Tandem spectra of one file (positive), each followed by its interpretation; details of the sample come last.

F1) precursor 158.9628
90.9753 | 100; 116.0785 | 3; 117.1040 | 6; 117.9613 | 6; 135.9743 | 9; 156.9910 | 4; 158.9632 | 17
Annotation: Reads as inorganic or metal-containing ion. It comes off at 870 s.

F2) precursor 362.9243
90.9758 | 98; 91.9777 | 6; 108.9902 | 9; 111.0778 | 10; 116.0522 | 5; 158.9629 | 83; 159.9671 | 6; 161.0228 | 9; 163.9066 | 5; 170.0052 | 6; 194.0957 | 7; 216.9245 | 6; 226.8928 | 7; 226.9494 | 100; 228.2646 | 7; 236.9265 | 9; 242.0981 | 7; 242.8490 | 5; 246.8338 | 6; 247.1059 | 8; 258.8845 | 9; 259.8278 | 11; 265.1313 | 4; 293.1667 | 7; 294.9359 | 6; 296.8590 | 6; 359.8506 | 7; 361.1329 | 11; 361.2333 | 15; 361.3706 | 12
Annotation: Reads as inorganic or metal-containing ion. It comes off at 873 s.

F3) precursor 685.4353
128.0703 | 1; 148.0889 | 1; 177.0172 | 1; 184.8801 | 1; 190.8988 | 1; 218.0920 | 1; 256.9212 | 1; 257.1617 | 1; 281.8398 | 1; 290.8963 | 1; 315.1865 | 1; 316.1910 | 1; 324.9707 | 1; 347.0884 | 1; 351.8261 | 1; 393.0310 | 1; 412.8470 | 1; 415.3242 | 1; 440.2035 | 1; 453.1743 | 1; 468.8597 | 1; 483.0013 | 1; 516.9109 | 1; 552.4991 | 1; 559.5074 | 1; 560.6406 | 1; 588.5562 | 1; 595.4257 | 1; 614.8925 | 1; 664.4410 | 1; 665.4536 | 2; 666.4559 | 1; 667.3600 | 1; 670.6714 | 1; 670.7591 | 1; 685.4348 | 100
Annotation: Best ion formula, uncertain: C42H63NaO4P+. This ion alone may not settle the call. It comes off at 860 s.

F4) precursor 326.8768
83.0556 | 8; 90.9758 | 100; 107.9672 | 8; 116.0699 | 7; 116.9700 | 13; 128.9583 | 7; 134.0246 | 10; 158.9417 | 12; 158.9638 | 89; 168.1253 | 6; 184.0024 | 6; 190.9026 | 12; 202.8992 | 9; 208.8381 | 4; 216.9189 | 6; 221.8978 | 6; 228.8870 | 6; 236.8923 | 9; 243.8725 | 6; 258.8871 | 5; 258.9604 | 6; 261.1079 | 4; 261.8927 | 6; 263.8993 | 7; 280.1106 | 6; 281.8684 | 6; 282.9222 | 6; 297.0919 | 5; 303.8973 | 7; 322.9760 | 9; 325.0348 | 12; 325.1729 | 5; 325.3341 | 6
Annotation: Reads as inorganic or metal-containing ion. This scan alone may not settle the call. It comes off at 872 s.

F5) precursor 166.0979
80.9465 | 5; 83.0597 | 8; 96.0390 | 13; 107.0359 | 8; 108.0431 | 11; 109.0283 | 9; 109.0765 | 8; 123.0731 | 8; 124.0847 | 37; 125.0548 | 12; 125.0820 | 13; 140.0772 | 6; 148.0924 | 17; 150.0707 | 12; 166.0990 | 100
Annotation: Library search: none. No formula scored well. By mass alone: 109.0765 C6H9N2+, 83.0597 C4H7N2+. It comes off at 859 s.

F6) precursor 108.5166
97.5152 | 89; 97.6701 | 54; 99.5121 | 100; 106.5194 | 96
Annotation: Reads as inorganic or metal-containing ion. This scan alone may not settle the call. It comes off at 834 s.

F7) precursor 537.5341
281.2932 | 17 C18H37N2+; 282.2782 | 100 C18H36NO+; 283.2802 | 17; 299.3051 | 16 C18H39N2O+; 300.3120 | 5; 537.5353 | 59 C34H69N2O2+ (precursor)
Annotation: Tentatively N-[2-(hexadecanoylamino)ethyl]hexadecanamide, CCCCCCCCCCCCCCCC(=O)NCCNC(=O)CCCCCCCCCCCCCCC or a related isomer (C34H68N2O2, [M+H]+). Likely class: Fatty Acyls. It comes off at 856 s.
Possible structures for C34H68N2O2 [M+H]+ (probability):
- N-[2-(hexadecanoylamino)ethyl]hexadecanamide, CCCCCCCCCCCCCCCC(=O)NCCNC(=O)CCCCCCCCCCCCCCC 68%
- not listed 32%

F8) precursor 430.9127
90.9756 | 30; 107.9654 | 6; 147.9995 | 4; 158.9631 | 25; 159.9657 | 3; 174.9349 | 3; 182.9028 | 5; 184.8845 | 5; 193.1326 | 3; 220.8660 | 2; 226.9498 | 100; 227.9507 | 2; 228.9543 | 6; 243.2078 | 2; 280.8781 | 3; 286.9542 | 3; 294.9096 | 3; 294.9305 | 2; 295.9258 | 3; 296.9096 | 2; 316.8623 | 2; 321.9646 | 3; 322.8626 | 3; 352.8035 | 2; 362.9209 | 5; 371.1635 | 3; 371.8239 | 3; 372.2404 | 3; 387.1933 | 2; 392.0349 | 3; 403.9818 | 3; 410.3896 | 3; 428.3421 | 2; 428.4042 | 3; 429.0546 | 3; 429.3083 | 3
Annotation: Reads as inorganic or metal-containing ion. It comes off at 874 s.

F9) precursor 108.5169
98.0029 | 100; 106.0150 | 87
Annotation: Reads as inorganic or metal-containing ion. This scan alone may not settle the call. It comes off at 852 s.

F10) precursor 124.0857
83.0589 | 1 C4H7N2+ (C2H3N lost); 84.0551 | 1 C3H6N3+ (C3H4 lost); 124.0859 | 100 C6H10N3+ (precursor)
Annotation: Composition C6H10N3+; not identified further. Likely class: Diazines. This scan alone may not settle the call. It comes off at 873 s.

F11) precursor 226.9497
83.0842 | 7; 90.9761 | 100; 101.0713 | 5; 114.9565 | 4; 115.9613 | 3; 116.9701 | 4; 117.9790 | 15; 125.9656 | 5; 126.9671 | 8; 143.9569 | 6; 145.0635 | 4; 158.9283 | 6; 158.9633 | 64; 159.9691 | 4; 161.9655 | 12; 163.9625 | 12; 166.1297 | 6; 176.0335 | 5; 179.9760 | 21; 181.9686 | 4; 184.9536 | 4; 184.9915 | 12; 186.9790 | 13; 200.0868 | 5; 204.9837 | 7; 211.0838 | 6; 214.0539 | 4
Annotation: Reads as inorganic or metal-containing ion. This scan alone may not settle the call. It comes off at 851 s.

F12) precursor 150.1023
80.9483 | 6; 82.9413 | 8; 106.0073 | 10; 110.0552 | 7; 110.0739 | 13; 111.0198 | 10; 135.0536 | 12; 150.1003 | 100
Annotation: Best ion formula, uncertain: C8H12N3+. This scan alone may not settle the call. It comes off at 832 s.

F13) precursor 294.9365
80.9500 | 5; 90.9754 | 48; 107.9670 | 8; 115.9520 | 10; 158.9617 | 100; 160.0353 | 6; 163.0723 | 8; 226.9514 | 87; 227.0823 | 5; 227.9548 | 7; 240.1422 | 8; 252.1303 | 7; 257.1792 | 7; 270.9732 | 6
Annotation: Reads as inorganic or metal-containing ion. It comes off at 860 s.

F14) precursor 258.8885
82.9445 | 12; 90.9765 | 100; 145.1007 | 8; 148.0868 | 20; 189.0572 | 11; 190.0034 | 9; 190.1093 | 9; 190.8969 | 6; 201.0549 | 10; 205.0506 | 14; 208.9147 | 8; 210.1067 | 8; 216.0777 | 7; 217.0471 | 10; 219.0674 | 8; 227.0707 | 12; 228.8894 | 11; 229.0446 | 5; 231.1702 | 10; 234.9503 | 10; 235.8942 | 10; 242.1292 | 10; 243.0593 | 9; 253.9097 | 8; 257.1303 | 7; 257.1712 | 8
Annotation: Reads as inorganic or metal-containing ion. This scan alone may not settle the call. It comes off at 833 s.

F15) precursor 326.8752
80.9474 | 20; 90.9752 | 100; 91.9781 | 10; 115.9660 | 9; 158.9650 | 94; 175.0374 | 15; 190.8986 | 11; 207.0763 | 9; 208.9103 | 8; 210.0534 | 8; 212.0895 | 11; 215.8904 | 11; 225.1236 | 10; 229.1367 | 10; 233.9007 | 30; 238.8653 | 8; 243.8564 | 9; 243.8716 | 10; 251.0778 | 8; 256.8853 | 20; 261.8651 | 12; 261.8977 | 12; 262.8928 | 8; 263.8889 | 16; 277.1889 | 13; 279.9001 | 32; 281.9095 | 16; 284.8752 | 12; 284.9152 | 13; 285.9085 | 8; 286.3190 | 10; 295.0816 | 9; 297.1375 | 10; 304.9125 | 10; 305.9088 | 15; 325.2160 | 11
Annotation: Likely salt cluster ion: C2H6O6Cl2Na4K+. This scan alone may not settle the call. It comes off at 838 s.

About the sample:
Source: Citrus sinensis
Acquired on: maXis 4G
Study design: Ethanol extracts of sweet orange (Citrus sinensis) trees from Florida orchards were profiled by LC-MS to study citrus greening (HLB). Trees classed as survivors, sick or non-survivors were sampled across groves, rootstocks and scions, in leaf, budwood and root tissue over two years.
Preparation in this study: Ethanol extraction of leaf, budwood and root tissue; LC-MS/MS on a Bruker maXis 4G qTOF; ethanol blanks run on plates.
Run details: material: Budwood; strain: Valencia scion; setting: orchard grove; extract: ethanol; genotype: rootstock Swingle; disease rating: 3
Study: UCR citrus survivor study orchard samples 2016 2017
